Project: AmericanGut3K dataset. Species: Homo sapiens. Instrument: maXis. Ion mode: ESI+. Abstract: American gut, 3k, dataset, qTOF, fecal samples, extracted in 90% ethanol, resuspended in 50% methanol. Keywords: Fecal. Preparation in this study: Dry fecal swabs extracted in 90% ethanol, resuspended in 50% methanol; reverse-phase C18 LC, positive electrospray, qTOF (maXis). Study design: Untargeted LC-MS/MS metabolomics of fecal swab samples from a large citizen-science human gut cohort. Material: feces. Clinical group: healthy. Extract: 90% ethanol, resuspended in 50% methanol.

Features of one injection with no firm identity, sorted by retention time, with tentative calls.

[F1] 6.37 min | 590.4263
590.4274 = 100 [C31H60NO9+ precursor]; 573.4036 = 41; 247.2057 = 32 [C17H27O+]; 133.0864 = 26; 89.0606 = 22; 291.2330 = 19 [C19H31O2+]; 177.1125 = 17; 121.0642 = 14 [C8H9O+]; 165.0906 = 11 [C10H13O2+]; 574.4075 = 11; 147.0804 = 7 [C10H11O+]; 85.1030 = 6; 127.1484 = 6 [C9H19+]; 587.3370 = 6; 131.0728 = 5; 87.0436 = 5 [C4H7O2+]; 587.4075 = 5; 135.0824 = 4
Tentative composition C31H60NO9+. (p = 0.79)

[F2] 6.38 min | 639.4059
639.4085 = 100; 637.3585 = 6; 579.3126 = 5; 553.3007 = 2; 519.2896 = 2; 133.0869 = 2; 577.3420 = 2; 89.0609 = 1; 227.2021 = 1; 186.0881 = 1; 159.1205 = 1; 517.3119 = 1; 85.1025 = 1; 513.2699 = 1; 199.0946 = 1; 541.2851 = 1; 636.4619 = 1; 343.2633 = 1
Tentative composition C33H60NaO10+. A better scan would help confirm this.

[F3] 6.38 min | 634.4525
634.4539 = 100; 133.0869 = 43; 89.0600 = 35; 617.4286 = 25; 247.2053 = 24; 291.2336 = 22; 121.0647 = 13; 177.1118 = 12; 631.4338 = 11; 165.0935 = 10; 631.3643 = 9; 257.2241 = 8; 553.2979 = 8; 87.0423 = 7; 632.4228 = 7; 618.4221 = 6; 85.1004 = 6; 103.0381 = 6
Ion formula C33H64NO10+; adduct and structure open. A better scan would help confirm this.

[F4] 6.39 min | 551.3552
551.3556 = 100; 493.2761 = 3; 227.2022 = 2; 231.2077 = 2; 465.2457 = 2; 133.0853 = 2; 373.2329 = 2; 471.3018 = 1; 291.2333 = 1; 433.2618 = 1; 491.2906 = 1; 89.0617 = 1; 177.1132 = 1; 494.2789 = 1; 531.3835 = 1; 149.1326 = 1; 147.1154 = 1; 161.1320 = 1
Ion formula C29H52NaO8+; adduct and structure open. This ion alone may not settle the call.

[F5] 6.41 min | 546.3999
546.4001 = 100 [C29H56NO8+ precursor]; 529.3737 = 97 [C29H53O8+ (loss of NH3)]; 133.0858 = 38; 89.0601 = 36; 247.2007 = 28; 471.2939 = 27; 121.0659 = 26; 530.3784 = 24; 291.2318 = 20 [C19H31O2+]; 403.2300 = 18 [C20H35O8+]; 543.3522 = 18; 177.1104 = 16; 85.1018 = 14 [C6H13+]; 209.1161 = 14 [C12H17O3+]; 411.2707 = 13; 165.0885 = 13; 87.0429 = 12 [C4H7O2+]; 221.1356 = 11
[M+NH4]+ of C29H52O8; a weak lead is CCCCCCCCCc1ccc(OCCOCCOCCOCCOCCOCCOCCO)cc1 or something close to it. (p = 0.52).
Structure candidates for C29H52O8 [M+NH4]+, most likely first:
  CCCCCCC(C)(C)c1ccc(OCCOCCOCCOCCOCCOCCOCCO)cc1, p=0.21
  CCCCCCCCCc1ccc(OCCOCCOCCOCCOCCOCCOCCO)cc1, p=0.12
  other, p=0.67

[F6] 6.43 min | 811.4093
811.4087 = 100 [C39H64NaO16+ precursor]; 809.4257 = 27; 751.3902 = 21; 511.3039 = 11 [C29H44NaO6+]; 691.3693 = 10; 752.3826 = 10; 571.3251 = 9 [C31H48NaO8+]; 631.3417 = 9 [C33H52NaO10+]; 807.4896 = 7; 632.3505 = 6 [C33H53NaO10+•]; 692.3713 = 5; 749.4046 = 5 [C38H62NaO13+ (loss of CH2O3)]; 133.0856 = 5; 807.5316 = 4; 451.2787 = 4 [C27H40NaO4+]; 747.3987 = 4; 808.4572 = 4; 173.1344 = 4
Tentative composition C39H64NaO16+. A better scan would help confirm this. (p = 0.79)

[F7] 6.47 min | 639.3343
639.3364 = 100 [C31H52NaO12+ precursor]; 579.3137 = 24 [C29H48NaO10+ (loss of C2H4O2)]; 637.3560 = 15; 519.2960 = 14 [C29H43O8+]; 459.2731 = 10 [C25H40NaO6+]; 133.0862 = 8; 399.2529 = 7; 580.3310 = 7; 257.2274 = 6 [C19H29+]; 577.3399 = 5; 187.1528 = 5; 400.2483 = 4; 460.2801 = 4 [C25H41NaO6+•]; 177.1112 = 4; 339.2341 = 4; 520.2868 = 4; 517.2937 = 4; 173.1333 = 3
Tentative composition C31H52NaO12+. A better scan would help confirm this. (p = 0.79)

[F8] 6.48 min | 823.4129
823.4097 = 100 [C40H64NaO16+ precursor]; 763.3889 = 27; 133.0862 = 22; 820.6052 = 19; 583.3265 = 14; 643.3531 = 11; 89.0623 = 11; 821.5192 = 10; 764.3964 = 10; 703.3618 = 9 [C36H56NaO12+]; 463.2867 = 8; 523.3141 = 8; 765.3953 = 8; 221.1456 = 7; 87.0449 = 7; 525.3444 = 7 [C29H49O8+]; 305.2523 = 6; 821.6103 = 6
Tentative composition C40H64NaO16+. A better scan would help confirm this. (p = 0.76)

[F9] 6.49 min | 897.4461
897.4464 = 100 [C43H70NaO18+ precursor]; 895.4662 = 29; 837.4282 = 14 [C43H65O16+ (loss of H5NaO2)]; 657.3596 = 12 [C35H54NaO10+]; 777.4028 = 11; 838.4307 = 10; 597.3490 = 7 [C28H53O13+]; 893.5743 = 7; 717.3801 = 7 [C37H58NaO12+]; 655.3854 = 5; 718.3786 = 5 [C35H58O15+•]; 895.6038 = 4; 537.3149 = 4 [C31H46NaO6+]; 835.4539 = 4; 133.0833 = 4; 778.4035 = 4; 131.0876 = 3; 201.1624 = 3 [C15H21+]
Tentative composition C43H70NaO18+. A better scan would help confirm this. (p = 0.71)

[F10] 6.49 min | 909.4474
909.4449 = 100 [C44H70NaO18+ precursor]; 907.5419 = 15; 729.3794 = 13 [C38H58NaO12+]; 849.4199 = 12 [C42H66NaO16+ (loss of C2H4O2)]; 549.3215 = 12 [C25H50NaO11+]; 489.2980 = 9; 730.3878 = 7 [C38H59NaO12+•]; 197.1389 = 7; 790.4056 = 7 [C40H63NaO14+•]; 490.2966 = 7; 789.4068 = 7 [C42H61O14+]; 905.5594 = 7; 89.0593 = 6 [C4H9O2+]; 609.3315 = 6 [C25H53O16+]; 850.4218 = 6; 669.3530 = 6 [C27H57O18+]; 147.1140 = 5; 670.3480 = 5 [C32H55NaO13+•]
Tentative composition C44H70NaO18+. A better scan would help confirm this. (p = 0.81)

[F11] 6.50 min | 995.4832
995.4819 = 100 [C48H76NaO20+ precursor]; 695.3755 = 15 [C38H56NaO10+]; 815.4252 = 14; 935.4641 = 13; 936.4640 = 12; 145.0997 = 10; 755.4031 = 9; 143.0862 = 8 [C11H11+]; 133.0865 = 8; 89.0611 = 8; 185.1345 = 7; 993.4886 = 7; 876.4418 = 6 [C44H69NaO16+•]; 992.5302 = 6; 696.3842 = 6 [C38H57NaO10+•]; 271.1644 = 6; 756.4102 = 5; 198.1418 = 5
Tentative composition C48H76NaO20+. (p = 0.72)

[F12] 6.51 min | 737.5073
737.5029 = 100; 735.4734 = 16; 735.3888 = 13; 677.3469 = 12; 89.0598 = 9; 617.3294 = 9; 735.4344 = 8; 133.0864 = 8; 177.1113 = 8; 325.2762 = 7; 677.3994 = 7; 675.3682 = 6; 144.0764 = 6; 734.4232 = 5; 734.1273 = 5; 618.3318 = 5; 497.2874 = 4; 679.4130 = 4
Tentative composition C36H74NaO13+. This ion alone may not settle the call.

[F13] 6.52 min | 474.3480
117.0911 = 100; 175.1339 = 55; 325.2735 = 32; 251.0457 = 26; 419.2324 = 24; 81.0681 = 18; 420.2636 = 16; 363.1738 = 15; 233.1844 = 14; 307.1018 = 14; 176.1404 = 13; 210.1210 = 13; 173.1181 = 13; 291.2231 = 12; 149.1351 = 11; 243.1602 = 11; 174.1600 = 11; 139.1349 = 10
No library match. Formula: undetermined. By mass alone: 174.1600 C8H20N3O+, 117.0911 C6H13O2+.

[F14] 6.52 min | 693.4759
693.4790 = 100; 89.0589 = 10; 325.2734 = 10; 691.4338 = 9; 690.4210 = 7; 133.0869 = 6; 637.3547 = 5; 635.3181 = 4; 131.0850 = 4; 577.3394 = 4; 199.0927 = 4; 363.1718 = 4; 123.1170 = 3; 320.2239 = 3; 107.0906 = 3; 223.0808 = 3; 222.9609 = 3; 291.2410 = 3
Tentative composition C36H69O12+. A better scan would help confirm this.

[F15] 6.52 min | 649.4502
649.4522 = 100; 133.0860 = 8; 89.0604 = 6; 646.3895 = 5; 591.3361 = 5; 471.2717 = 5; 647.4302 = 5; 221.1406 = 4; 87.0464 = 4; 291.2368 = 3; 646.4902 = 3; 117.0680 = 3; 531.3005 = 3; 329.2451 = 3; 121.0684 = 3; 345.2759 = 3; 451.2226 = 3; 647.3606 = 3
Tentative composition C32H66NaO11+. A better scan would help confirm this.

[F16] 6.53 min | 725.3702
725.3745 = 100 [C35H58NaO14+ precursor]; 723.3939 = 38; 665.3535 = 21; 605.3296 = 10; 722.4728 = 9; 721.4728 = 9; 425.2664 = 6 [C25H38NaO4+]; 485.2872 = 6 [C27H42NaO6+]; 663.3731 = 6 [C34H56NaO11+ (loss of CH2O3)]; 606.3400 = 5; 89.0597 = 5 [C4H9O2+]; 666.3596 = 4; 545.3103 = 4 [C29H46NaO8+]; 603.3481 = 3; 147.1153 = 3; 133.0838 = 3; 546.3204 = 3; 131.0864 = 3
Tentative composition C35H58NaO14+. A better scan would help confirm this. (p = 0.79)

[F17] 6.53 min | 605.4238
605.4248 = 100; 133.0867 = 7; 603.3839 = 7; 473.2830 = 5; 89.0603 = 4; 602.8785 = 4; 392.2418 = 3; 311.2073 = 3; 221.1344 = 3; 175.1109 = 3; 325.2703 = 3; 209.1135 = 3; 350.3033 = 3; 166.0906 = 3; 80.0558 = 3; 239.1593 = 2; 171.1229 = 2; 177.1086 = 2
Tentative composition C30H62NaO10+. A better scan would help confirm this.

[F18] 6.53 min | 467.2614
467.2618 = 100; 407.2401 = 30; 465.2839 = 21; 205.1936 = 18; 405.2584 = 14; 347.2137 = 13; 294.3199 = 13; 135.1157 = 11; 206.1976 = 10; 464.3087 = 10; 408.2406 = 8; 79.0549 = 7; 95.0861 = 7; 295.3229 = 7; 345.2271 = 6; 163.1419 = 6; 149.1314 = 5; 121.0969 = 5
Tentative composition C23H40NaO8+.

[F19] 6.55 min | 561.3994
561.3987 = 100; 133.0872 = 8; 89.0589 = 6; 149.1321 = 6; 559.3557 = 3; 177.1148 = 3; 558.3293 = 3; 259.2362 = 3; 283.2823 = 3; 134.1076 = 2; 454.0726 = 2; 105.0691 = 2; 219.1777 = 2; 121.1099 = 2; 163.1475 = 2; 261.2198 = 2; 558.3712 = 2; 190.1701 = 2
Tentative composition C28H58NaO9+. A better scan would help confirm this.

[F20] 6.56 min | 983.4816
983.4836 = 100 [C47H76NaO20+ precursor]; 981.5037 = 36; 923.4680 = 14; 743.4005 = 13; 623.3505 = 12; 683.3818 = 10; 863.4382 = 9; 981.6400 = 8; 924.4658 = 7; 563.3463 = 6; 117.0708 = 6; 803.4077 = 6 [C39H63O17+]; 801.4408 = 5; 921.4661 = 5; 804.4160 = 5 [C39H64O17+•]; 802.4490 = 5; 980.5109 = 5; 157.1020 = 5
Tentative composition C47H76NaO20+. (p = 0.62)

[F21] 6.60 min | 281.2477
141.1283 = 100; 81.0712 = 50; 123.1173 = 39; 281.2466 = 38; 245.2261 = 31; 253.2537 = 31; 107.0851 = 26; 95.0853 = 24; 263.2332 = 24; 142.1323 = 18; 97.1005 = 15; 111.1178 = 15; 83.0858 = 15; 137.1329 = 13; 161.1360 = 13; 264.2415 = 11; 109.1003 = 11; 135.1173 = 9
Ion formula C18H33O2+; adduct and structure open.

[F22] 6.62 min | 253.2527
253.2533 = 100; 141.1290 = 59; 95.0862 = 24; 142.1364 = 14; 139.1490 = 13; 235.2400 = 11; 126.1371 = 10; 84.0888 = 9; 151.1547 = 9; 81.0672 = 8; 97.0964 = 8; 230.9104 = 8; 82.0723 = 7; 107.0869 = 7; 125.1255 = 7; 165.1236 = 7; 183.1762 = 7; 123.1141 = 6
Tentative composition C17H33O+.

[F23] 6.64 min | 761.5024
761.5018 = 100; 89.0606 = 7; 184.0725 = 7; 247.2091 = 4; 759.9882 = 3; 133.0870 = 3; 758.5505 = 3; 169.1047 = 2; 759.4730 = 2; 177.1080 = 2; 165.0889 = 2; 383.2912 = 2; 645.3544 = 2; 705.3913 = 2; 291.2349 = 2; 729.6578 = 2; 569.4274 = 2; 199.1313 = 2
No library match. Formula: undetermined.

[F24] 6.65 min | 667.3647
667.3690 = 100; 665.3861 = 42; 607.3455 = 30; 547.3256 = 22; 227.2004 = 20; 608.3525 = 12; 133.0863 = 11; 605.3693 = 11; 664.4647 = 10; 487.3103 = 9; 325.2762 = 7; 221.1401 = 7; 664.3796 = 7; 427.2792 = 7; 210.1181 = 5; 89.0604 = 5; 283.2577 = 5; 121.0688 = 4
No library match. Formula: undetermined. Precursor loses C2H4O2 to 607.3455. By mass alone: 89.0604 C4H9O2+.

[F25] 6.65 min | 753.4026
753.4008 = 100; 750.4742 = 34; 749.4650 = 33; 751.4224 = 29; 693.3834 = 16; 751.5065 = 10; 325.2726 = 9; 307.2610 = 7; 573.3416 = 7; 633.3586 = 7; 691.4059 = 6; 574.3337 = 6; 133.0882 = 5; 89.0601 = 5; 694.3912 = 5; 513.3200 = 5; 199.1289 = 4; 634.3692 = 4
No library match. Formula: undetermined. Precursor loses C2H4O2 to 693.3834, C6H12O6 to 573.3416. By mass alone: 89.0601 C4H9O2+.
